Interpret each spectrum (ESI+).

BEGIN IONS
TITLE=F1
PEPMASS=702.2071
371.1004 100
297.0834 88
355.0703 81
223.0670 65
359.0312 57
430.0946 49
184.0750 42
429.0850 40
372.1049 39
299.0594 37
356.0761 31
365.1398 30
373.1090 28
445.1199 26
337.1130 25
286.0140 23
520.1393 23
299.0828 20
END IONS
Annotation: Likely siloxane background ion. A better scan would help confirm this. Confidence 0.92. RT = 6.1 min

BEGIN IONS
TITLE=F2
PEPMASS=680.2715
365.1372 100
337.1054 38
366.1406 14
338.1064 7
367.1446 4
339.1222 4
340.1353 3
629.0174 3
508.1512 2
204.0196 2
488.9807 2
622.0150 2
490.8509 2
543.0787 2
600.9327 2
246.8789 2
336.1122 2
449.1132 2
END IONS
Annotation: Ranked ion formulas (unconfirmed): C36H42NO12+ 0.11. RT = 4.9 min

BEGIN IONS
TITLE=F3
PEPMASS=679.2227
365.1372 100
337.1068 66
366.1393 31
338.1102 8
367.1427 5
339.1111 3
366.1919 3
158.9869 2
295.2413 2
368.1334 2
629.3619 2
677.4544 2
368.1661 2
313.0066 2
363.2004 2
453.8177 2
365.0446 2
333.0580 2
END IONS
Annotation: Ranked ion formulas (unconfirmed): C30H40NaO16+ 0.08. RT = 7.2 min

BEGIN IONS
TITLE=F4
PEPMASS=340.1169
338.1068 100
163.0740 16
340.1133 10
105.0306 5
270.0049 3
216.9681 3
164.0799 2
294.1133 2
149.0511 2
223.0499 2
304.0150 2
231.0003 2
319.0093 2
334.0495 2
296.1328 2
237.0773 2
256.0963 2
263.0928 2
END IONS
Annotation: Ion formula probably C17H19NNaO5+. This ion alone may not settle the call. Some main peaks are unassigned, so the spectrum may be mixed. RT = 3.3 min

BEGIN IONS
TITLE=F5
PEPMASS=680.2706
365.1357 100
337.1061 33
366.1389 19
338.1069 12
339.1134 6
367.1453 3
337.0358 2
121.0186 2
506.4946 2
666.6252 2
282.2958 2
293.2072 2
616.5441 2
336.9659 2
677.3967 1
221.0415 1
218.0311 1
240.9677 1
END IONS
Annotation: Ranked ion formulas (unconfirmed): C36H42NO12+ 0.13. RT = 6.2 min

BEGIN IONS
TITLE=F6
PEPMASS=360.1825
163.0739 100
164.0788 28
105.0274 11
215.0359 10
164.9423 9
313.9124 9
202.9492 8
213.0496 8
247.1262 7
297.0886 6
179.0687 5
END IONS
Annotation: Ion formula probably C20H26NO5+. This ion alone may not settle the call. Confidence 0.56. RT = 0.4 min.
Peak assignments: 179.0687 C10H11O3+; 163.0739 C10H11O2+

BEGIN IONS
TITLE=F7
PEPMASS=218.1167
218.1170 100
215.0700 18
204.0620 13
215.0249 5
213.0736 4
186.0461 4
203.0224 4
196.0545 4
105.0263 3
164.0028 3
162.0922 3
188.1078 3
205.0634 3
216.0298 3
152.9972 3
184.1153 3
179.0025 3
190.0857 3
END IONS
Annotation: Ion formula probably C13H16NO2+. The call may need more than this one scan. RT = 4.0 min

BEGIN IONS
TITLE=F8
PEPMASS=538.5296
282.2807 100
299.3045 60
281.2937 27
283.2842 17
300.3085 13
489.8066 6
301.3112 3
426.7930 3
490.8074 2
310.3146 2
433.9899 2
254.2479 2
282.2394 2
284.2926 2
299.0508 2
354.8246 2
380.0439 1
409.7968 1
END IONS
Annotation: Ranked ion formulas (unconfirmed): C33H68N3O2+ 0.13. RT = 6.0 min

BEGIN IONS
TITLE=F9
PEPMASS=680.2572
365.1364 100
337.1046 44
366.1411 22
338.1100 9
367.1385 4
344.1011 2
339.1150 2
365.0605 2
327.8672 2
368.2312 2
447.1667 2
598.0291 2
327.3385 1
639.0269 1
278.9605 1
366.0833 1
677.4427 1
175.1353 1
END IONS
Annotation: Ranked ion formulas (unconfirmed): C32H42NO15+ 0.13. RT = 6.7 min

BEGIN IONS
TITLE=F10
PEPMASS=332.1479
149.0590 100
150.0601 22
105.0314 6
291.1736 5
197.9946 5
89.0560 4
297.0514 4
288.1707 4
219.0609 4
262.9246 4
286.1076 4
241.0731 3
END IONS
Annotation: Ion formula probably C18H22NO5+. This ion alone may not settle the call. Confidence 0.85. RT = 2.9 min.
Peak assignments: 149.0590 C9H9O2+; 105.0314 C7H5O+

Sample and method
Organism or sample type: Homo sapiens
Acquired on: maXis
Run type: standard
Study: DrugMetabolism
